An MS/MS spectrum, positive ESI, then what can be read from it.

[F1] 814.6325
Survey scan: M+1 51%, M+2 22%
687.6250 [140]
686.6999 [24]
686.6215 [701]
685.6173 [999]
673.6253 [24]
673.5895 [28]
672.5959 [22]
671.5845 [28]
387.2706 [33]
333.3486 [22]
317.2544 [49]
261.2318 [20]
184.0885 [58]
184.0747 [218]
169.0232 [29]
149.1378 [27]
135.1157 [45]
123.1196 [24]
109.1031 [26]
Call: Best ion formula, uncertain: C46H89NO8P+. The call may need more than this one scan. Confidence 0.64. It comes off at 329 s. CE 20.
Peaks:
135.1157 C10H15+
685.6173 C45H81O4+ (CH8NO4P lost)
686.6215 C41H85NO4P+ (C5H4O4 lost)

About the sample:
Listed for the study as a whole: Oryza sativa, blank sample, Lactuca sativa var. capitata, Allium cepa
Acquired on: Waters Xevo G2 Q-Tof
Sample metadata: organism: Cucumis sativus; tissue: fruit storage parenchyma(fruit flesh)
Dataset: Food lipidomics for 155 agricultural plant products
